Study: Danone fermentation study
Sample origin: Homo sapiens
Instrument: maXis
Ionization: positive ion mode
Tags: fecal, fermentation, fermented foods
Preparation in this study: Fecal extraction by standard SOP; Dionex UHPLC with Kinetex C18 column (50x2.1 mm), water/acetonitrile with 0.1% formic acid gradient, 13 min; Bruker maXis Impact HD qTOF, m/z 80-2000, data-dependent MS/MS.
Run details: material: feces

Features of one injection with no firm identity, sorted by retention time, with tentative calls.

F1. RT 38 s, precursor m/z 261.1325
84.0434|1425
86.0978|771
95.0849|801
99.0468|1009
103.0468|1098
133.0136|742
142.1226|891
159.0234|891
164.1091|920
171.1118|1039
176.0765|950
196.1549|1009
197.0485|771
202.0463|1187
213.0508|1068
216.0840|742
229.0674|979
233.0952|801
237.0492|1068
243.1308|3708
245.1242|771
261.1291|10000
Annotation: By mass alone: 142.1226 C8H16NO+, 95.0849 C7H11+, 84.0434 C4H6NO+. Commonly read as 84.0434 (glutamate or glutamine fragment), though other structures fit. No formula scored well. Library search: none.

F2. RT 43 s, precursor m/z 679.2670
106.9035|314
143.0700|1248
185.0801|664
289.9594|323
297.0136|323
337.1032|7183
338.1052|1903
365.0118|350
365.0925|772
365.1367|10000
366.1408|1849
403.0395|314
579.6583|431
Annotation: By mass alone: 143.0700 C7H11O3+. Ranked ion formulas (unconfirmed): C27H43N4O16+ (85% of fragment height). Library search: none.

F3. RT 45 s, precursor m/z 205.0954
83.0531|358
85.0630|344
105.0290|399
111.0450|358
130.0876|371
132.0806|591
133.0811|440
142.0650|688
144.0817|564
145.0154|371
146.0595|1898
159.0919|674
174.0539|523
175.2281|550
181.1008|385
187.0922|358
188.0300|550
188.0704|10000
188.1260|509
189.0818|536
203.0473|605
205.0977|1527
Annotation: By mass alone: 142.0650 C10H8N+, 132.0806 C9H10N+. No formula scored well. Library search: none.

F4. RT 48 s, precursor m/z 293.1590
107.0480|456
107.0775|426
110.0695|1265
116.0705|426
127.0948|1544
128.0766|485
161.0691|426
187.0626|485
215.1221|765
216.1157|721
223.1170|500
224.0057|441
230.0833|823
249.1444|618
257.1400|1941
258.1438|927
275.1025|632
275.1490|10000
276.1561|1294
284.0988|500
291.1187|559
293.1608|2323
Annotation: Ranked ion formulas (unconfirmed): C14H21N4O3+ (33% of fragment height). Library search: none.

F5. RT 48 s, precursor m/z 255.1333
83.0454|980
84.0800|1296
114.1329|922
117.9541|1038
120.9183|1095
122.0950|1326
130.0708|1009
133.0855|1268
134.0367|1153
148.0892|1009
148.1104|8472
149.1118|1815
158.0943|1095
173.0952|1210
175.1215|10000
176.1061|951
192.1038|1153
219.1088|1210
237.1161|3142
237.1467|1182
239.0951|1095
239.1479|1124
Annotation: [M+H]+ of C12H18N2O4; best candidate, uncertain: pyrraline, NC(CCCCn1c(C=O)ccc1CO)C(=O)O. Likely class: Carboxylic acids and derivatives. (p = 0.60).
Peak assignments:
  84.0800 = C5H10N+
  122.0950 = C8H12N+
  133.0855 = C6H13O3+
  148.1104 = C10H14N+
  175.1215 = C11H15N2+ (loss of CH4O4)
  176.1061 = C11H14NO+ (loss of CH5NO3)
Candidates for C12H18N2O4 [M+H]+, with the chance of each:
  pyrraline, NC(CCCCn1c(C=O)ccc1CO)C(=O)O, p=60%
  not listed, p=40%

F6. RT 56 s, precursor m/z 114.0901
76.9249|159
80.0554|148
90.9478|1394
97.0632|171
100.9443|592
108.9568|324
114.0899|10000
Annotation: Reads as inorganic or metal-containing ion. A better scan would help confirm this. (p = 0.62)

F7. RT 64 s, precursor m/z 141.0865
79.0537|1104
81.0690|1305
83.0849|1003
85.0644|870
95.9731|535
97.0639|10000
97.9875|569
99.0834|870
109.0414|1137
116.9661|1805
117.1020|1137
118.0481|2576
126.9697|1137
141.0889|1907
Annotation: No formula scored well. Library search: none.

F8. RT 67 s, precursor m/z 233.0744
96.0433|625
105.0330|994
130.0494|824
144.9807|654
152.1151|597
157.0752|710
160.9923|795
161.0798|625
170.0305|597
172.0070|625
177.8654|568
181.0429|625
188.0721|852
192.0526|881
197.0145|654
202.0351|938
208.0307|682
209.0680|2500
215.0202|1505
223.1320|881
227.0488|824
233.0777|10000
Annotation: By mass alone: 157.0752 C10H9N2+, 130.0494 C5H8NO3+. No formula scored well. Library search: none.

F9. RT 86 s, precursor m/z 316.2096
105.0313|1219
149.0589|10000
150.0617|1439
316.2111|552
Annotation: Tentative composition C16H30NO5+. A better scan would help confirm this. (p = 0.60).
Peak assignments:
  149.0589 = C9H9O2+
  316.2111 = C16H30NO5+ (precursor)

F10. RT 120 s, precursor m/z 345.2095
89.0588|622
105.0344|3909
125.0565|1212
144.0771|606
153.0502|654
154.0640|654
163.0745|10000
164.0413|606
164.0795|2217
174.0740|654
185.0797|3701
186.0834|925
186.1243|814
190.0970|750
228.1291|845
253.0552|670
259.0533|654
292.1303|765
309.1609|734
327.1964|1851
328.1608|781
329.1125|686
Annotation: Mass differences fit H2O to 327.1964. By mass alone: 89.0588 C4H9O2+. No formula scored well. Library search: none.

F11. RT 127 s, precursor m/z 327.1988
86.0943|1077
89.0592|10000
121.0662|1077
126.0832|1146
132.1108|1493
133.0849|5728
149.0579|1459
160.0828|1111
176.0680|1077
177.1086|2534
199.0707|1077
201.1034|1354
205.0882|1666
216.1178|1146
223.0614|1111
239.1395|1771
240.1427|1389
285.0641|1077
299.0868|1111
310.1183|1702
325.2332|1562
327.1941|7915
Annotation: By mass alone: 89.0592 C4H9O2+. Commonly read as 89.0592 (polyethylene glycol unit), though other structures fit. No formula scored well. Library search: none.

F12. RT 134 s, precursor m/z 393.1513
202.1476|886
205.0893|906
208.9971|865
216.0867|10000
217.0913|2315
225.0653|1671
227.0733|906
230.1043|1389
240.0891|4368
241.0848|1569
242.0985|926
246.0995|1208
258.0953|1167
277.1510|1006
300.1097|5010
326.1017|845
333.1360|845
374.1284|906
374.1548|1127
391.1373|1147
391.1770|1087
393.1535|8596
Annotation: Likely formula C16H20N6O6 ([M+H]+, ion C16H21N6O6+). (p = 0.75).
Peak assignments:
  216.0867 = C10H10N5O+
  225.0653 = C13H9N2O2+
  230.1043 = C13H14N2O2+•
  240.0891 = C14H12N2O2+•
  246.0995 = C13H14N2O3+•
  258.0953 = C11H16NO6+
  277.1510 = C13H19N5O2+•
  393.1535 = C16H21N6O6+ (precursor)
Candidates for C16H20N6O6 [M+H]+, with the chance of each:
  COC(=O)NC(C(=O)OC)C(O)Cc1c(C)nc2n(C)c3nc[nH]c3c(=O)n12, p=38%
  not listed, p=62%

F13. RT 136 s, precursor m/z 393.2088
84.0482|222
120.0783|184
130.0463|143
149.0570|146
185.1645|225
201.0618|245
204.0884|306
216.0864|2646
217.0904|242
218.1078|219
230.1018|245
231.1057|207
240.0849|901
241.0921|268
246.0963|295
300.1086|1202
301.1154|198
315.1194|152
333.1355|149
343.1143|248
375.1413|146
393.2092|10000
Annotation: Ion formula C16H34NaO9+; adduct and structure open. This ion alone may not settle the call.

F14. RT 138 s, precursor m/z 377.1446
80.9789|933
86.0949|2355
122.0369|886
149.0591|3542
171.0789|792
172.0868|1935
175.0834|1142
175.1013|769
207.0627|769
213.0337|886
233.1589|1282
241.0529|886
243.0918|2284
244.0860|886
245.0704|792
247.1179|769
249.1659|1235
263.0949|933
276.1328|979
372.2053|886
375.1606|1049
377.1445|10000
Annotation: [M+H]+ of C17H20N4O6; best candidate, uncertain: Riboflavin, Cc1cc2nc3c(=O)[nH]c(=O)nc-3n(CC(O)C(O)C(O)CO)c2cc1C.

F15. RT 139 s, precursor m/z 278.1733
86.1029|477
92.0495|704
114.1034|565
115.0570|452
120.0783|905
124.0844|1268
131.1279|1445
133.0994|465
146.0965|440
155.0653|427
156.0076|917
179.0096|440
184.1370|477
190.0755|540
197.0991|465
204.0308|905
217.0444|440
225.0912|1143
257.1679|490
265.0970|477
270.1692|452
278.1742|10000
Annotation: Tentative composition C16H24NO3+. A better scan would help confirm this.

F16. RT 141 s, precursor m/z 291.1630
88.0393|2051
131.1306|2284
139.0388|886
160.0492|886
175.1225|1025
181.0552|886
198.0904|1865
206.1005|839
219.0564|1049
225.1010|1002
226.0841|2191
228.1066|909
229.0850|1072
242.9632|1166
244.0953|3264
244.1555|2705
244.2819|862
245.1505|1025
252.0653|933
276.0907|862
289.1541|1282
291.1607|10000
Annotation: Tentative composition C13H24NO6+. The selected precursor is its M+1 isotope peak.

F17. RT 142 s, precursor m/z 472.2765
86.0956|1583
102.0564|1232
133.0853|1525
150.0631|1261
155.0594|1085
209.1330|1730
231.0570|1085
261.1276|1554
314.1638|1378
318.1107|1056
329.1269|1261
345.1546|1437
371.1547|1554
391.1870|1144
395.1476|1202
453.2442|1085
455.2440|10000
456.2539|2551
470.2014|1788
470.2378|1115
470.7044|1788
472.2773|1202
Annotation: By mass alone: 133.0853 C6H13O3+, 86.0956 C5H12N+. Commonly read as 133.0853 (polyethylene glycol unit), 86.0956 (leucine or isoleucine immonium), though other structures fit. No formula scored well. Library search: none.

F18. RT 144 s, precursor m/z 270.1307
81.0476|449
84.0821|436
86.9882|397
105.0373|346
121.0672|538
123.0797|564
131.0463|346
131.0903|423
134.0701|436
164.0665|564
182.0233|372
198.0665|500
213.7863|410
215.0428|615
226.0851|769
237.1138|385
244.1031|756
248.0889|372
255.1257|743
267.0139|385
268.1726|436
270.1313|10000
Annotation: Ion formula C11H21NNaO5+; adduct and structure open. This ion alone may not settle the call.

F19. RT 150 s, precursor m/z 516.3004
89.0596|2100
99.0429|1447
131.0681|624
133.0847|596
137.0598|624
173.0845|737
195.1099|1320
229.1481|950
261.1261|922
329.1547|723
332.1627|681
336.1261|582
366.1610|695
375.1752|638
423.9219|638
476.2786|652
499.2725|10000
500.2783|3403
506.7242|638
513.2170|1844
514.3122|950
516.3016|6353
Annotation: Likely formula C22H42O12 ([M+NH4]+, ion C22H46NO12+). A better scan would help confirm this. (p = 0.77).
Peak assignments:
  89.0596 = C4H9O2+
  99.0429 = C5H7O2+
  133.0847 = C6H13O3+
  137.0598 = C8H9O2+
  261.1261 = C19H17O+
  499.2725 = C22H43O12+ (loss of NH3)
  516.3016 = C22H46NO12+ (precursor)
Candidates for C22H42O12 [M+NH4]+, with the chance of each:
  OCCOCCOCCOCCOC1COC2C(OCCOCCOCCOCCO)COC12, p=33%
  O=C(CCCCC(=O)OCCOCCOCCOCCO)OCCOCCOCCOCCO, p=5%
  not listed, p=62%

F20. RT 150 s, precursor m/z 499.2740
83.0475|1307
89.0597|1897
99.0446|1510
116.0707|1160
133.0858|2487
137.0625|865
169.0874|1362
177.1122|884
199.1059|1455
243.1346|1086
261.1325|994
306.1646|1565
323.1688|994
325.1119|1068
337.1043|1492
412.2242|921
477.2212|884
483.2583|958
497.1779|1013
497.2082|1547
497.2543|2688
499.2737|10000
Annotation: Tentative composition C22H43O12+. A better scan would help confirm this.

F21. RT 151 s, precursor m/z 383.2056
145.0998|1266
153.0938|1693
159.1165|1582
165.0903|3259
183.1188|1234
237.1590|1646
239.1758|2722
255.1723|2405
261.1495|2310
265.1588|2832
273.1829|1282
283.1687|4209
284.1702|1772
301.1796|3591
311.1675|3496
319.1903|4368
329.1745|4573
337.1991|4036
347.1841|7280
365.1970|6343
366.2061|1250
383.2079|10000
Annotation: Mass differences fit 2 H2O to 347.1841, CH2O2 to 337.1991. By mass alone: 159.1165 C12H15+, 145.0998 C11H13+. No formula scored well. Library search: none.

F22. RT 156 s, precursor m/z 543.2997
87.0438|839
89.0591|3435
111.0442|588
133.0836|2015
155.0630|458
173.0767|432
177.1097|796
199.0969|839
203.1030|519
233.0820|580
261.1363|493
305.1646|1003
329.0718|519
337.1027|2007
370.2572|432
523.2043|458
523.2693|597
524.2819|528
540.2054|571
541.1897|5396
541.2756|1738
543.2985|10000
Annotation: Tentative composition C24H47O13+. A better scan would help confirm this.
